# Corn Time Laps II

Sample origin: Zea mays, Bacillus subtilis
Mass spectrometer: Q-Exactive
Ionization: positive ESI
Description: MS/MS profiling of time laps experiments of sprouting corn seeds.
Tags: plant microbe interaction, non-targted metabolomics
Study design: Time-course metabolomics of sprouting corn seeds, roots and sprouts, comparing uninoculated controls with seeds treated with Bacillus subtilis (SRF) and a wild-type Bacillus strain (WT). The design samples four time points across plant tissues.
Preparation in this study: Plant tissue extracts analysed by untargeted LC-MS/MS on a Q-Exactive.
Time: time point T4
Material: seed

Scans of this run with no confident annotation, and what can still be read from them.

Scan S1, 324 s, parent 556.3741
84.0445=18 "C4H6NO+", 86.0965=4 "C5H12N+", 89.0597=15, 101.0710=6 "C4H9N2O+", 120.0808=48 "C8H10N+", 130.0499=81 "C5H8NO3+", 133.0859=10, 147.0764=100 "C5H11N2O3+", 177.1115=3, 371.2272=4,
382.3099=5 "C26H40NO+", 488.2754=5, 556.3704=2 "C32H50N3O5+ (precursor)"
Identity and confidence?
Best ion formula, uncertain: C32H50N3O5+. (p = 0.67).
Chance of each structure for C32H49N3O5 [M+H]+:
- CCCCCC=CCC=CCCCCCCCC(=O)NC(Cc1ccccc1)C(=O)NC(CCC(N)=O)C(=O)O (in silico) 9%
- CCCCCC=CCC=CCCCCCCCC(=O)NC(CCC(N)=O)C(=O)NC(Cc1ccccc1)C(=O)O (in silico) 5%
- something else 86%

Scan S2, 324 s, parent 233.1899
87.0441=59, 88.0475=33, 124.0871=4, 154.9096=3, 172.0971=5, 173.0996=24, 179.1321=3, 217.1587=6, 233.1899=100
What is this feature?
Unassigned.

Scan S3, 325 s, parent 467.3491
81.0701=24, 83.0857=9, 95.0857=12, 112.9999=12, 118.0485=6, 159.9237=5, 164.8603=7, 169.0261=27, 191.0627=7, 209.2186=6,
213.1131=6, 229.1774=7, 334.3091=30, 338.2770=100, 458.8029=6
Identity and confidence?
Best ion formula, uncertain: C26H47N2O5+. A better scan would help confirm this.

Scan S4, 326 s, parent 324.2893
79.0543=12 "C6H7+", 81.0700=52 "C6H9+", 83.0855=17 "C6H11+", 93.0698=15 "C7H9+", 95.0855=56 "C7H11+", 97.1010=14 "C7H13+", 105.0699=12 "C8H9+", 107.0856=11 "C8H11+", 109.1012=29 "C8H13+", 121.1011=15 "C9H13+",
123.1167=16 "C9H15+", 133.1011=9 "C10H13+", 147.1169=10 "C11H15+", 161.1326=11 "C12H17+", 245.2257=15 "C18H29+ (C2H9NO2 lost)", 306.2782=33 "C20H36NO+ (H2O lost)", 307.2620=31 "C20H35O2+ (NH3 lost)", 324.2899=100 "C20H38NO2+ (precursor)"
Best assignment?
Likely formula C20H37NO2 ([M+H]+, ion C20H38NO2+). (p = 0.97)

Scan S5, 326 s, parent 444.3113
81.0701=24 "C6H9+", 83.0857=7 "C6H11+", 86.0967=10 "C5H12N+", 93.0697=7 "C7H9+", 95.0856=10 "C7H11+", 109.1014=6 "C8H13+", 125.8450=5, 136.0757=100 "C8H10NO+", 147.0436=5 "C9H7O2+", 165.0547=72 "C9H9O3+",
182.0812=87 "C9H12NO3+", 194.1179=17 "C11H16NO2+", 195.1210=8, 199.0729=8, 299.1626=10 "C19H23O3+", 381.2990=7, 394.9128=5, 399.2472=7
What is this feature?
Tentatively the lipid FA 18:2 amide of tyrosine (C27H41NO4, [M+H]+). (p = 0.58)

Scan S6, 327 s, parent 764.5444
81.0701=23 "C6H9+", 83.0855=5 "C6H11+", 85.1014=6 "C6H13+", 93.0698=4 "C7H9+", 95.0855=21 "C7H11+", 97.1014=2, 107.0855=5 "C8H11+", 109.1013=11 "C8H13+", 121.1011=2, 123.1167=6 "C9H15+",
135.1172=2, 184.0735=24 "C5H15NO4P+", 185.0766=10, 186.0777=10, 239.2367=4 "C16H31O+", 263.2368=2, 313.2726=4, 575.5039=100 "C37H67O4+"
Identity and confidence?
Best ion formula, uncertain: C40H79NO10P+. (p = 0.77)

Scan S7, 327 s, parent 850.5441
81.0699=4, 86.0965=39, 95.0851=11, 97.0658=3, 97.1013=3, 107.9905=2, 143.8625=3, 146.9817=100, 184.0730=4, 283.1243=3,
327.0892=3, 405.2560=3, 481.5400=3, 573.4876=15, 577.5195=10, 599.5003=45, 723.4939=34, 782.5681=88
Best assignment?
Composition C43H81NO13P+; not identified further. A better scan would help confirm this.

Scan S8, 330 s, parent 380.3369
85.1012=17 "C6H13+", 89.0597=100, 97.1011=3, 99.1167=3, 107.0704=6 "C4H11O3+", 133.0860=44, 151.0966=7 "C6H15O4+", 177.1123=10, 195.1228=45 "C8H19O5+", 257.2468=3,
363.3107=39 "C20H43O5+ (NH3 lost)"
Best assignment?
Likely 3,6,9,12-Tetraoxatetracosan-1-ol, CCCCCCCCCCCCOCCOCCOCCOCCO or a close isomer (C20H42O5, [M+NH4]+). Class: Organooxygen compounds. (p = 0.83).
Chance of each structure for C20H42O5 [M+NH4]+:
- 3,6,9,12-Tetraoxatetracosan-1-ol, CCCCCCCCCCCCOCCOCCOCCOCCO 83%
- 2-[2-[2-[2-(3-methylundecoxy)ethoxy]ethoxy]ethoxy]ethanol, CCCCCCCCC(C)CCOCCOCCOCCOCCO 6%
- something else 11%

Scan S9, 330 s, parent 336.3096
81.0701=38 "C6H9+", 83.0856=25 "C6H11+", 85.1012=23 "C6H13+", 89.0597=100, 93.0701=9 "C7H9+", 95.0855=43 "C7H11+", 97.1012=19 "C7H13+", 107.0853=8 "C8H11+", 109.1012=27 "C8H13+", 111.1168=8 "C8H15+",
121.1011=18 "C9H13+", 123.1167=12 "C9H15+", 133.0859=30, 133.1008=11 "C10H13+", 135.1166=14 "C10H15+", 151.0965=78 "C6H15O4+", 301.2888=14, 319.3009=30
Best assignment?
Likely Triethylene Glycol Monododecyl Ether, CCCCCCCCCCCCOCCOCCOCCO or a close isomer (C18H38O4, [M+NH4]+). (p = 0.78).
Chance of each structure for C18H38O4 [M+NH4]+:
- Triethylene Glycol Monododecyl Ether, CCCCCCCCCCCCOCCOCCOCCO 78%
- 2-[2-[2-(3-methylundecoxy)ethoxy]ethoxy]ethanol, CCCCCCCCC(C)CCOCCOCCOCCO 3%
- something else 19%

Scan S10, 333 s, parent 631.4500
120.0807=1, 235.1306=4 "C12H20NaO3+", 301.2119=4, 317.2093=1, 319.2231=7 "C18H32NaO3+", 335.2191=25 "C18H32NaO4+", 353.2295=15 "C18H34NaO5+", 613.4440=52 "C36H62NaO6+ (H2O lost)", 631.4542=100 "C36H64NaO7+ (precursor)"
Which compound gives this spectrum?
Likely formula C36H64O7 ([M+Na]+, ion C36H64NaO7+). (p = 0.89)

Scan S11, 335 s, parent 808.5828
81.0700=8 "C6H9+", 83.0857=5 "C6H11+", 86.0965=36 "C5H12N+", 93.0701=4 "C7H9+", 95.0855=8 "C7H11+", 97.1012=3, 107.0855=2, 109.1013=4 "C8H13+", 121.1013=5 "C9H13+", 135.1168=4,
146.9818=100 "C2H5NaO4P+", 184.0735=3, 265.2533=2, 467.2538=3, 603.5351=15, 625.5170=56, 749.5104=36 "C41H75NaO8P+ (C3H9N lost)", 808.5833=36 "C44H84NNaO8P+ (precursor)"
What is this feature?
Likely formula C44H84NO8P ([M+Na]+, ion C44H84NNaO8P+). (p = 0.72)

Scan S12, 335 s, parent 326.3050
79.0545=3 "C6H7+", 81.0700=20 "C6H9+", 83.0857=15 "C6H11+", 93.0700=5 "C7H9+", 95.0857=19 "C7H11+", 97.0654=3 "C6H9O+", 97.1014=12 "C7H13+", 109.1015=7 "C8H13+", 111.1165=3 "C8H15+", 121.1014=19 "C9H13+",
123.1171=4 "C9H15+", 135.1170=6 "C10H15+", 147.9745=3, 190.2199=3, 213.1226=4, 308.2946=17 "C20H38NO+ (H2O lost)", 309.2780=47 "C20H37O2+ (NH3 lost)", 326.3055=100 "C20H40NO2+ (precursor)"
What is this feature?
Tentatively the lipid NAE 18:1 (C20H39NO2, [M+H]+). (p = 0.52)

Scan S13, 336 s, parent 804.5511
79.0545=3, 81.0700=12 "C6H9+", 86.0965=44 "C5H12N+", 93.0699=4, 95.0855=12 "C7H11+", 109.1011=4, 119.0861=2, 121.1010=2, 123.1172=4 "C9H15+", 133.1015=3,
146.9818=100 "C2H5NaO4P+", 465.2400=5, 599.5058=13, 621.4858=75, 745.4781=38 "C41H71NaO8P+ (C3H9N lost)", 804.5509=30 "C44H80NNaO8P+ (precursor)"
Which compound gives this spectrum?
Tentatively the lipid PC 36:4 (C44H80NO8P, [M+Na]+). (p = 0.59)

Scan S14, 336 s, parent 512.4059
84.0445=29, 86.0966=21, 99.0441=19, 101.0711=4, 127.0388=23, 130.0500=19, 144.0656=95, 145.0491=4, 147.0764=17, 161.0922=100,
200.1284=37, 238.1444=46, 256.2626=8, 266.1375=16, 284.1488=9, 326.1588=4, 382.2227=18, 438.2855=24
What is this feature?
Candidate ion formulas, none certain: C28H54N3O5+, score 0.12. Low-mass fragments fit 161.0922 C6H13N2O3+, 147.0764 C5H11N2O3+, 144.0656 C6H10NO3+, 130.0500 C5H8NO3+, 86.0966 C5H12N+, 84.0445 C4H6NO+. Often a marker: 86.0966 (leucine or isoleucine immonium), 84.0445 (glutamate or glutamine fragment); isomers are possible.

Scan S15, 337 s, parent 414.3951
81.0701=11 "C6H9+", 83.0855=5 "C6H11+", 95.0855=17 "C7H11+", 97.1011=5 "C7H13+", 109.1011=13 "C8H13+", 158.1541=96 "C9H20NO+", 264.2674=9, 270.2794=13 "C17H36NO+", 282.2788=89 "C18H36NO+", 298.2159=4,
300.2892=99 "C18H38NO2+", 376.3191=64, 376.3636=5, 378.3256=5, 378.3723=3, 396.2878=5, 396.3856=5 "C25H50NO2+ (H2O lost)", 414.3937=100 "C25H52NO3+ (precursor)"
Annotation?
Likely formula C25H51NO3 ([M+H]+, ion C25H52NO3+). (p = 0.71)

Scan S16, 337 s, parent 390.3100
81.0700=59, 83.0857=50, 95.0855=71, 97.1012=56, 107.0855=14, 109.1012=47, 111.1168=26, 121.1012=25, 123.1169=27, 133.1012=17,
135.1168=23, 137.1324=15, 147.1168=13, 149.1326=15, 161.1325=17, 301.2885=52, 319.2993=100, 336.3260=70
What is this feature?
Low-mass fragments fit 161.1325 C12H17+, 149.1326 C11H17+, 147.1168 C11H15+, 137.1324 C10H17+, 135.1168 C10H15+, 133.1012 C10H13+, 123.1169 C9H15+, 121.1012 C9H13+, 111.1168 C8H15+, 109.1012 C8H13+, 107.0855 C8H11+, 97.1012 C7H13+, 95.0855 C7H11+, 83.0857 C6H11+, 81.0700 C6H9+.

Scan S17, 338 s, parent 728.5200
79.0544=9 "C6H7+", 81.0700=33 "C6H9+", 83.0857=9 "C6H11+", 91.0546=6 "C7H7+", 93.0700=10 "C7H9+", 95.0855=32 "C7H11+", 97.1013=4, 107.0856=3, 109.1012=12 "C8H13+", 121.1013=10 "C9H13+",
123.1170=4 "C9H15+", 133.1012=6 "C10H13+", 147.1167=3, 149.1328=3, 169.0259=11 "C4H10O5P+", 263.2364=8 "C18H31O+", 337.2719=3, 599.5035=100 "C39H67O4+"
Best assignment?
Likely CCCCCC=CCC=CCCCCCCCC(=O)OCC(COP(=O)(O)OC)OC(=O)CCCCCCCC=CCC=CCCCCC or a close isomer (C40H71O8P, [M+NH4]+). (p = 0.74).
Chance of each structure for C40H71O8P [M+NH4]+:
- CCCCCC=CCC=CCCCCCCCC(=O)OCC(COP(=O)(O)OC)OC(=O)CCCCCCCC=CCC=CCCCCC 74%
- CCC=CCC=CCC=CCCCCCCCCCC(=O)OC(COC(=O)CCCCCCCC=CCCCCCC)COP(=O)(O)OC 3%
- something else 23%

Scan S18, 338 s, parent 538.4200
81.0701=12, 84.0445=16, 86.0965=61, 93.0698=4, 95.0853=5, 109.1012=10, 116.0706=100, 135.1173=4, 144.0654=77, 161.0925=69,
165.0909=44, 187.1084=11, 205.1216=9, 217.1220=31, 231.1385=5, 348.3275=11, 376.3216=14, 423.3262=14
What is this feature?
Candidate ion formulas, none certain: C30H56N3O5+, score 0.19. Low-mass fragments fit 144.0654 C6H10NO3+, 116.0706 C5H10NO2+, 109.1012 C8H13+, 86.0965 C5H12N+, 84.0445 C4H6NO+, 81.0701 C6H9+. Often a marker: 84.0445 (glutamate or glutamine fragment); isomers are possible.

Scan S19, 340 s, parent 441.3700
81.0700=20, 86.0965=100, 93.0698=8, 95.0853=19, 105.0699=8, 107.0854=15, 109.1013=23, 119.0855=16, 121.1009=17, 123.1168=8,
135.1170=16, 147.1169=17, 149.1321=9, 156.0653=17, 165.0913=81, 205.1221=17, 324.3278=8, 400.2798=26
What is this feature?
Candidate ion formulas, none certain: C25H49N2O4+, score 0.29. Low-mass fragments fit 149.1321 C11H17+, 147.1169 C11H15+, 135.1170 C10H15+, 123.1168 C9H15+, 121.1009 C9H13+, 119.0855 C9H11+, 109.1013 C8H13+, 107.0854 C8H11+, 105.0699 C8H9+, 95.0853 C7H11+, 93.0698 C7H9+, 86.0965 C5H12N+, 81.0700 C6H9+. Often a marker: 86.0965 (leucine or isoleucine immonium); isomers are possible.

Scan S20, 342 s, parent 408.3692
83.0858=2, 85.1013=12 "C6H13+", 89.0598=100, 97.1011=3, 107.0704=7 "C4H11O3+", 133.0860=45, 151.0969=8 "C6H15O4+", 177.1121=9, 195.1228=60 "C8H19O5+", 391.3424=24 "C22H47O5+ (NH3 lost)"
Which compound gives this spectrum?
Tentatively 2-[2-[2-(2-tetradecoxyethoxy)ethoxy]ethoxy]ethanol, CCCCCCCCCCCCCCOCCOCCOCCOCCO or a related isomer (C22H46O5, [M+NH4]+). Class: Organooxygen compounds. (p = 0.69).
Chance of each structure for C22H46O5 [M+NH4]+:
- 2-[2-[2-(2-tetradecoxyethoxy)ethoxy]ethoxy]ethanol, CCCCCCCCCCCCCCOCCOCCOCCOCCO 69%
- something else 31%

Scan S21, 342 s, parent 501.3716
86.0966=100 "C5H12N+", 104.0529=32 "C4H10NS+", 133.0316=3, 150.0585=14 "C5H12NO2S+", 324.3259=10 "C21H42NO+", 352.3211=3, 501.3728=31 "C27H53N2O4S+ (precursor)"
What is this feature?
Best ion formula, uncertain: C27H53N2O4S+. (p = 0.83)

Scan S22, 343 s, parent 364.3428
83.0857=2, 85.1013=17 "C6H13+", 89.0598=100, 97.1012=2, 107.0704=5 "C4H11O3+", 133.0861=26, 151.0967=66 "C6H15O4+", 347.3159=15 "C20H43O4+ (NH3 lost)"
Which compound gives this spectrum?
Tentatively 2-[2-(2-tetradecoxyethoxy)ethoxy]ethanol, CCCCCCCCCCCCCCOCCOCCOCCO or a related isomer (C20H42O4, [M+NH4]+). Class: Organooxygen compounds. (p = 0.61).
Chance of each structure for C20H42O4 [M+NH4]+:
- 2-[2-(2-tetradecoxyethoxy)ethoxy]ethanol, CCCCCCCCCCCCCCOCCOCCOCCO 61%
- something else 39%

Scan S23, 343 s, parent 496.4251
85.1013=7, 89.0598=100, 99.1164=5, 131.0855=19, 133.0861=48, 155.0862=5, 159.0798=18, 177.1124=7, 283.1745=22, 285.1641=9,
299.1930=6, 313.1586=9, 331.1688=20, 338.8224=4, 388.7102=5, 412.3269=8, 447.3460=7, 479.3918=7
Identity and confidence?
Low-mass fragments fit 155.0862 C12H11+, 133.0861 C6H13O3+, 131.0855 C10H11+, 89.0598 C4H9O2+, 85.1013 C6H13+. Often a marker: 133.0861 (polyethylene glycol unit), 89.0598 (polyethylene glycol unit); isomers are possible.

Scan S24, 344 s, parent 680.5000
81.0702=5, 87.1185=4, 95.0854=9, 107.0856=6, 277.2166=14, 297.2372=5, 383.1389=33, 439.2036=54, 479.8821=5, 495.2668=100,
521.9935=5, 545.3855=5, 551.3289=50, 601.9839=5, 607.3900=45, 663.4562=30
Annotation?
Low-mass fragments fit 107.0856 C8H11+, 95.0854 C7H11+, 81.0702 C6H9+.

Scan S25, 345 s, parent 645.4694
103.8583=1, 180.1467=1, 183.2024=1, 209.1156=2 "C10H18NaO3+", 235.1295=1 "C12H20NaO3+", 249.1467=2 "C13H22NaO3+", 298.3622=1, 301.2149=2, 319.2248=2 "C18H32NaO3+", 335.2192=2 "C18H32NaO4+",
349.2355=12, 353.2320=4, 367.2081=1 "C18H32NaO6+", 367.2471=14, 431.2517=4, 613.4418=12 "C36H62NaO6+ (CH4O lost)", 627.4663=1, 645.4695=100 "C37H66NaO7+ (precursor)"
Annotation?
Likely formula C37H66O7 ([M+Na]+, ion C37H66NaO7+). (p = 0.73)
